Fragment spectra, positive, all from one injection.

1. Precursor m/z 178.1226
56.9653 : 0.04
58.0656 : 0.21 "C3H8N+ dimethyliminium"
91.0542 : 0.17 "C7H7+ (loss of C4H9NO)"
119.0492 : 0.70 "C8H7O+ from *CC(=O)c1ccccc1"
120.0526 : 0.05
128.9507 : 0.07
146.9611 : 0.04
147.0441 : 0.47
161.0596 : 0.04
178.1229 : 1.00 "C11H16NO+ (precursor)"
Interpretation: [M]+ of C11H16NO, probably trimethyl(phenacyl)azanium, C[N+](C)(C)CC(=O)c1ccccc1. A better scan would help confirm this. Retention 0.5 min.
Possible structures for C11H16NO [M]+ (probability): trimethyl(phenacyl)azanium, C[N+](C)(C)CC(=O)c1ccccc1: 0.72 | other: 0.28

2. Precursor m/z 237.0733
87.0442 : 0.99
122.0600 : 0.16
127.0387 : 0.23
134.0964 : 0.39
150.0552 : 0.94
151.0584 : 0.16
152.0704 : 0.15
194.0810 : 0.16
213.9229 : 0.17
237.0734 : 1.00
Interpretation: By mass alone: 87.0442 C4H7O2+. Retention 0.5 min.

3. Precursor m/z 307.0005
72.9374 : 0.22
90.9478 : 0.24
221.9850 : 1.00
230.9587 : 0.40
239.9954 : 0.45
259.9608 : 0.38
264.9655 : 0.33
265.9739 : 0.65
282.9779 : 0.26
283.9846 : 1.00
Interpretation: Reads as inorganic or metal-containing ion. Retention 0.5 min.

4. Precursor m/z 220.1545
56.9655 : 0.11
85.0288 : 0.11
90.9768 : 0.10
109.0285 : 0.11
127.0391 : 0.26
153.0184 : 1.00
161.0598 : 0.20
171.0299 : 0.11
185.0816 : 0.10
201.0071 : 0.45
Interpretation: Ion formula probably C10H22NO4+. A better scan would help confirm this. Much of the strong signal is not assigned to this ion. Retention 0.5 min.

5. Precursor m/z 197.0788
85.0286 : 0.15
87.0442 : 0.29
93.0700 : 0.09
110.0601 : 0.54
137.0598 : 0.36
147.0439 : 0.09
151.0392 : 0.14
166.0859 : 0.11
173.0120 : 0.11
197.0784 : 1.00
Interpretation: By mass alone: 87.0442 C4H7O2+, 85.0286 C4H5O2+. Retention 0.5 min.

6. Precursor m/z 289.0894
85.0283 : 0.03 "C4H5O2+"
87.0444 : 0.03 "C4H7O2+"
116.0707 : 0.07
127.0386 : 0.08 "C6H7O3+"
153.0179 : 0.03 "C7H5O4+"
189.0059 : 0.03
257.0630 : 0.59 "C9H14NaO7+ (loss of CH4O)"
258.0673 : 0.07
289.0889 : 1.00 "C10H18NaO8+ (precursor)"
Interpretation: Ion formula probably C10H18NaO8+. A better scan would help confirm this. Retention 0.5 min.

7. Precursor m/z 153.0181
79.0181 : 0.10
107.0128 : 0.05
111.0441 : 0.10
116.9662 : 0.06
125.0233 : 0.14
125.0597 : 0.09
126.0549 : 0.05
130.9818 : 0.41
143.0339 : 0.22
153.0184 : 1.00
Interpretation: The ion is C7H5O4+. Retention 0.5 min.

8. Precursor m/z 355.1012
85.0286 : 0.04 "C4H5O2+"
139.0753 : 0.35 "C8H11O2+"
157.0858 : 0.22 "C8H13O3+"
159.0655 : 0.15 "C7H11O4+"
175.0963 : 0.07 "C8H15O4+"
192.0388 : 0.06
244.9962 : 0.04
259.9609 : 0.06
294.0964 : 0.04
355.1011 : 1.00 "C16H19O9+ (precursor)"
Interpretation: Ion formula probably C16H19O9+. A better scan would help confirm this. Retention 0.5 min.
Possible structures for C16H18O9 [M+H]+ (probability): Cc1cc(=O)c2ccc(O)c(OC3OC(CO)C(O)C(O)C3O)c2o1: 0.06 | C=Cc1oc2c(O)c(OC3OC(CO)C(O)C(O)C3O)ccc2c1O: 0.04 | CC=C1Oc2c(ccc(OC3OC(CO)C(O)C(O)C3O)c2O)C1=O: 0.03 | other: 0.87

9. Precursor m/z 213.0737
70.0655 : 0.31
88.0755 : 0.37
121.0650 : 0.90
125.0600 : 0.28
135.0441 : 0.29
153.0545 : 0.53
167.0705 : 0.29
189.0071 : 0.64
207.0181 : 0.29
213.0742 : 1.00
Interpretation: By mass alone: 70.0655 C4H8N+. Commonly read as 70.0655 (proline immonium), though other structures fit. Retention 0.5 min.

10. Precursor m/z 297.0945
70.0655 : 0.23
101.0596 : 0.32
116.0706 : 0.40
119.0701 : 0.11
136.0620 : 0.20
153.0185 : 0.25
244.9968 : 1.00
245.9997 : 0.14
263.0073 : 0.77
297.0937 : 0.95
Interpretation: By mass alone: 119.0701 C5H11O3+, 116.0706 C5H10NO2+, 70.0655 C4H8N+. Commonly read as 70.0655 (proline immonium), though other structures fit. Retention 0.5 min.

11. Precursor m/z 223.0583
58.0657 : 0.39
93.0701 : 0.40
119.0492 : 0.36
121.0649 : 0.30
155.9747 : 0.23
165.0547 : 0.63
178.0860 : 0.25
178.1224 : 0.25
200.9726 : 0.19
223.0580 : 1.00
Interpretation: By mass alone: 121.0649 C8H9O+, 93.0701 C7H9+, 58.0657 C3H8N+. Retention 0.5 min.

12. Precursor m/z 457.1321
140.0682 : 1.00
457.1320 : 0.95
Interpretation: Ion formula probably C18H26NaO12+. A better scan would help confirm this. Much of the strong signal is not assigned to this ion. Retention 0.5 min.

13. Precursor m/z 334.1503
85.0285 : 0.05 "C4H5O2+"
137.0598 : 1.00 "C8H9O2+"
138.0629 : 0.11
139.0390 : 0.16 "C7H7O3+"
171.0651 : 0.14 "C8H11O4+"
Interpretation: Likely 2-Hydroxy-4-(2-hydroxyethyl)phenyl-beta-D-glucopyranoside, OCCc1ccc(OC2OC(CO)C(O)C(O)C2O)c(O)c1 or a close isomer (C14H20O8, [M+NH4]+). Retention 0.6 min.

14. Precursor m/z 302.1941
95.0127 : 0.21 "C5H3O2+"
137.0597 : 0.11 "C8H9O2+"
141.0549 : 0.20 "C7H9O3+"
145.0498 : 0.23 "C6H9O4+"
151.0389 : 0.18 "C8H7O3+"
162.0764 : 0.11 "C6H12NO4+"
167.0699 : 0.36
177.0546 : 0.50
202.1072 : 0.96 "C9H16NO4+"
302.1955 : 1.00 "C15H28NO5+ (precursor)"
Interpretation: Ion formula probably C15H28NO5+. A better scan would help confirm this. Retention 0.6 min.
Possible structures for C15H27NO5 [M+H]+ (probability): CC1(C)CC(OC(=O)CCC(=O)O)CC(C)(C)N1CCO: 0.44 | other: 0.56

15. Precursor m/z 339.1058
67.0547 : 0.07 "C5H7+"
79.0544 : 0.04 "C6H7+"
85.0285 : 0.04 "C4H5O2+"
95.0492 : 0.43 "C6H7O+"
96.0526 : 0.04
123.0441 : 0.34 "C7H7O2+"
141.0546 : 0.69 "C7H9O3+"
142.0584 : 0.06
159.0653 : 0.14 "C7H11O4+"
339.1053 : 1.00 "C14H20NaO8+ (precursor)"
Interpretation: [M+Na]+ of C14H20O8; a weak lead is 2-Hydroxy-4-(2-hydroxyethyl)phenyl-beta-D-glucopyranoside, OCCc1ccc(OC2OC(CO)C(O)C(O)C2O)c(O)c1 or something close to it. Class: Organooxygen compounds. Another ion of the same compound would help confirm this. Retention 0.6 min.

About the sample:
Organism or sample type: Mus musculus
Mass spectrometer: Q Exactive
Study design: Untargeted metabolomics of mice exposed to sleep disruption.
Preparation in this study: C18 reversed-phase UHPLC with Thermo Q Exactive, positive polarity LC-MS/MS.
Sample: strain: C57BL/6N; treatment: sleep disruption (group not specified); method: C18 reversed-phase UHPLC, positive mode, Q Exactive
Title: ONR MouseStudy
Accession: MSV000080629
